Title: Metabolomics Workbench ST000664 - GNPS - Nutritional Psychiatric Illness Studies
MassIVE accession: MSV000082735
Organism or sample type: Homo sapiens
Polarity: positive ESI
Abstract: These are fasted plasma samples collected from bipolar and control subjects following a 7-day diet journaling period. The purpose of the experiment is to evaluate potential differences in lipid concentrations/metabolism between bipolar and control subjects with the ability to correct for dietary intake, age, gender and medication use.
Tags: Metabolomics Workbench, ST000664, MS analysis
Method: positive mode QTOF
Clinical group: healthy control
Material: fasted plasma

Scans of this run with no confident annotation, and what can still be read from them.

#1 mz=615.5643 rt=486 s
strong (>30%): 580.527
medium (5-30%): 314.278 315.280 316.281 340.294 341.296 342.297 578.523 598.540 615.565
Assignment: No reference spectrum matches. Tentative formulas, best first: C36H75N2O5+ (score 0.54, explains 45%). Top candidate: [M+NH4]+ of C36H71NO5. If C36H75N2O5+: fragment formulas: 598.540 C36H72NO5+, 580.527 C36H70NO4+, 315.280 C21H35N2+. Losses from the precursor: H2O + NH3 to 580.527.

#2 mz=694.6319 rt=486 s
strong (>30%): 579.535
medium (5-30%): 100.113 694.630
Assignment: Ion formula probably C43H84NO5+. (p = 0.70).
Annotated peaks: m/z 579.535 C37H71O4+; m/z 694.630 C43H84NO5+ (precursor)

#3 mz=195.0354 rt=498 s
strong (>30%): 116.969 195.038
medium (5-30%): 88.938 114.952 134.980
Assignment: Reads as inorganic or metal-containing ion. (p = 0.80)

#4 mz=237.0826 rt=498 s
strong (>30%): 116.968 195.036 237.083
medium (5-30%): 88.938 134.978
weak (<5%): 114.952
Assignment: Probably not a sample metabolite as such: calcium adduct ion, CaC8H21O3S+. (p = 0.93)

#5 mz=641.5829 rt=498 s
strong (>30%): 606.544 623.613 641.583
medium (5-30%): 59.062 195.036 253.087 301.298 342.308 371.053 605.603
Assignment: Ion formula probably C38H77N2O5+.

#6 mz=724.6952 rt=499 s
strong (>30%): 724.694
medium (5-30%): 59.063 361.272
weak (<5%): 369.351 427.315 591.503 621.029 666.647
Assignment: Ion formula probably C49H90NO2+.

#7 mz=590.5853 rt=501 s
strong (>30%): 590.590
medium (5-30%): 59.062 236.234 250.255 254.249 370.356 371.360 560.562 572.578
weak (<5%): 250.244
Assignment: Ion formula probably C39H76NO2+. This scan alone may not settle the call.

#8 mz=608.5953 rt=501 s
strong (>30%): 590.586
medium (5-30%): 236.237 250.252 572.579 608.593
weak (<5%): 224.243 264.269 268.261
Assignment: Tentatively the lipid Cer 39:1;O2 (C39H77NO3, [M+H]+). (p = 0.62).
Annotated peaks: m/z 236.237 C16H30N+; m/z 250.252 C17H32N+; m/z 264.269 C18H34N+; m/z 572.579 C39H74NO+ loss of 2 H2O; m/z 590.586 C39H76NO2+ loss of H2O; m/z 608.593 C39H78NO3+ (precursor)

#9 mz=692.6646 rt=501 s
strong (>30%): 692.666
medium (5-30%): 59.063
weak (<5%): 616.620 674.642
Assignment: Reads as inorganic or metal-containing ion. This scan alone may not settle the call. (p = 0.78)

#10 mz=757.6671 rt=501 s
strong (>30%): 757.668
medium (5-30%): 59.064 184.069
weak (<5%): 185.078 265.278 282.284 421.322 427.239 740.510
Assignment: Ion formula probably C44H89N2O7+. This ion alone may not settle the call.

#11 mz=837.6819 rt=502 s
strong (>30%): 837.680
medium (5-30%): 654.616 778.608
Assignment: Probably SM 42:1;O2, C47H95N2O6P, as [M+Na]+. (p = 0.84).
Annotated peaks: m/z 778.608 C44H86NNaO6P+ loss of C3H9N; m/z 837.680 C47H95N2NaO6P+ (precursor)

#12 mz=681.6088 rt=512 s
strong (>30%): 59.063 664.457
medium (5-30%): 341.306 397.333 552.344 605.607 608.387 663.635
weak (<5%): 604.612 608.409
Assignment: Ion formula probably C41H81N2O5+. This ion alone may not settle the call.

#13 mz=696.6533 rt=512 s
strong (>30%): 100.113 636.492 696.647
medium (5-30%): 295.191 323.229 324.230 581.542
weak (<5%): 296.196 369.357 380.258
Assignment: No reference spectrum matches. No confident formula. Low-mass fragments fit 100.113 C6H14N+.

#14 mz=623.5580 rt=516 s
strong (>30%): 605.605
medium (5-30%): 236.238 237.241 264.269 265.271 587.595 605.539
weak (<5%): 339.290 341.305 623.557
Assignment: The ion is C39H75O5+. Some main peaks are unassigned, so the spectrum may be mixed.

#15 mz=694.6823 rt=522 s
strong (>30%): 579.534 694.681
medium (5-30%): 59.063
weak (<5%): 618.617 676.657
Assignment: Reads as inorganic or metal-containing ion. (p = 0.80)

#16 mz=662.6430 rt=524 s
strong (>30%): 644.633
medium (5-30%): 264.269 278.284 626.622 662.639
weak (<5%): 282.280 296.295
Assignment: Tentatively the lipid Cer 43:2;O2 (C43H83NO3, [M+H]+). (p = 0.59).
Annotated peaks: m/z 264.269 C18H34N+; m/z 278.284 C19H36N+; m/z 626.622 C43H80NO+ loss of 2 H2O; m/z 644.633 C43H82NO2+ loss of H2O; m/z 662.639 C43H84NO3+ (precursor)

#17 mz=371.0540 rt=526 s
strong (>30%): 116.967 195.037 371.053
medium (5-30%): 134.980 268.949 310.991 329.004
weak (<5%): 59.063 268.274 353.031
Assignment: Reads as metal adduct ion. (p = 0.78)

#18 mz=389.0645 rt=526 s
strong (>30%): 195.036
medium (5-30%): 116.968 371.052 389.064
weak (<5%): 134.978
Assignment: Possibly a dimer of the ion at 195.036. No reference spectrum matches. No confident formula. Losses from the precursor: H2O to 371.052.

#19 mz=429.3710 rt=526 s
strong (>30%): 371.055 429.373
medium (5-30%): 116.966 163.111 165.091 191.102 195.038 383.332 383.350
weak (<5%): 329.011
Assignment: The ion is C29H49O2+. This scan alone may not settle the call.

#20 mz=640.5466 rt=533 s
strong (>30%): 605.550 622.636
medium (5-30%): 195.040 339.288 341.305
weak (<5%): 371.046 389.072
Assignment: Reads as inorganic or metal-containing ion. (p = 0.80)

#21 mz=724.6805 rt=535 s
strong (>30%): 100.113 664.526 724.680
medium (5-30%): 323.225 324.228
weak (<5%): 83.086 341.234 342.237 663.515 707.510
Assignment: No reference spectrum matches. No confident formula. Low-mass fragments fit 100.113 C6H14N+, 83.086 C6H11+.

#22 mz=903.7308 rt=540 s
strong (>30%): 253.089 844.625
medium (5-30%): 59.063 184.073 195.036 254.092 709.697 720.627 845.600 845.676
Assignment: Ion formula probably C54H100N2O6P+. (p = 0.58).
Annotated peaks: m/z 184.073 C5H15NO4P+; m/z 845.676 C52H94O6P+ loss of C2H6N2

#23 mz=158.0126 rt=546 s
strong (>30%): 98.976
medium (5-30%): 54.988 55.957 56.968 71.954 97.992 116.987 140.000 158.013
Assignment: Reads as inorganic or metal-containing ion. (p = 0.80)

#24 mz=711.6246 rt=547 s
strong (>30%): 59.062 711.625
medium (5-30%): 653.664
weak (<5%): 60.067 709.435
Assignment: Ion formula probably C42H83N2O6+. This ion alone may not settle the call.

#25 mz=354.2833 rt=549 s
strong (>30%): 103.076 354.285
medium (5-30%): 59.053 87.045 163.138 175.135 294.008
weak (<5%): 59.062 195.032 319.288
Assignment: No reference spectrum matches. No confident formula. Low-mass fragments fit 103.076 C5H11O2+, 87.045 C4H7O2+.

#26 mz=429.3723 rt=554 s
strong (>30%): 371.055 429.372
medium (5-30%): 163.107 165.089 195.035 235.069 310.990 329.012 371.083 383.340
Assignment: The ion is C29H49O2+. This scan alone may not settle the call. Some main peaks are unassigned, so the spectrum may be mixed.

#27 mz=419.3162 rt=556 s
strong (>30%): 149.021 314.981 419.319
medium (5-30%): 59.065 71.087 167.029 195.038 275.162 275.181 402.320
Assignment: Ion formula probably C26H43O4+. This scan alone may not settle the call. Some main peaks are unassigned, so the spectrum may be mixed.

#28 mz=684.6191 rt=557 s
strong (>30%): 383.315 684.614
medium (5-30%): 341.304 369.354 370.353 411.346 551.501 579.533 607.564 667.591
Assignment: Ion formula probably C41H82NO6+.
Annotated peaks: m/z 341.304 C21H41O3+; m/z 369.354 C27H45+; m/z 383.315 C23H43O4+; m/z 411.346 C25H47O4+; m/z 551.501 C35H67O4+; m/z 579.533 C37H71O4+; m/z 607.564 C39H75O4+ loss of C2H7NO2; m/z 667.591 C41H79O6+ loss of NH3; m/z 684.614 C41H82NO6+ (precursor)

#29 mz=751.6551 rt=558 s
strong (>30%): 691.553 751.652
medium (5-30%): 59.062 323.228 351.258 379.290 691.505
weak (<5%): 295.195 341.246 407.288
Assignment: Ion formula probably C45H87N2O6+. This ion alone may not settle the call.

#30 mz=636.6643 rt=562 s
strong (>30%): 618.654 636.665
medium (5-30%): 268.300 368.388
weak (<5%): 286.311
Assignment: Tentatively N-[(2S,3R)-3-hydroxyoctadecan-2-yl]tetracosanamide, CCCCCCCCCCCCCCCCCCCCCCCC(=O)NC(C)C(O)CCCCCCCCCCCCCCC or a related isomer (C42H85NO2, [M+H]+). (p = 0.53).
Annotated peaks: m/z 268.300 C18H38N+; m/z 286.311 C18H40NO+; m/z 368.388 C24H50NO+; m/z 618.654 C42H84NO+ loss of H2O; m/z 636.665 C42H86NO2+ (precursor)
Candidates for C42H85NO2 [M+H]+, with the chance of each: N-[(2S,3R)-3-hydroxyoctadecan-2-yl]tetracosanamide, CCCCCCCCCCCCCCCCCCCCCCCC(=O)NC(C)C(O)CCCCCCCCCCCCCCC, p=53%; N-(1-hydroxyoctadecan-2-yl)tetracosanamide, CCCCCCCCCCCCCCCCCCCCCCCC(=O)NC(CO)CCCCCCCCCCCCCCCC, p=5%; other, p=42%

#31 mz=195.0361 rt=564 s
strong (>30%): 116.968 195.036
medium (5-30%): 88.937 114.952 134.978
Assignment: Reads as inorganic or metal-containing ion. (p = 0.80)

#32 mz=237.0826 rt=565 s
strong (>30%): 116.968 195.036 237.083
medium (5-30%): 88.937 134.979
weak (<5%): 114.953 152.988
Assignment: Probably not a sample metabolite as such: calcium adduct ion, CaC8H21O3S+. (p = 0.93)

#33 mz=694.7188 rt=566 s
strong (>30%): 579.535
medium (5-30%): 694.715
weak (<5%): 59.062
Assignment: Reads as inorganic or metal-containing ion. (p = 0.80)

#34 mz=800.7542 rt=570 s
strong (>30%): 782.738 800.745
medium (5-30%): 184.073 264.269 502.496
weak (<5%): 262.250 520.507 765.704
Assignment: C52H98NO4+; most likely C52H97NO4 as [M+H]+. No structure assigned. (p = 0.88).
Annotated peaks: m/z 264.269 C18H34N+; m/z 502.496 C34H64NO+; m/z 782.738 C52H96NO3+ loss of H2O; m/z 800.745 C52H98NO4+ (precursor)
Candidates for C52H97NO4 [M+H]+, with the chance of each: CCCCCC=CCC=CCCCCCCCC(=O)OCC(NC(=O)CCCCCCCCCCCCCCC)C(O)C=CCCCCCCCCCCCCC (in silico), p=17%; other, p=83%
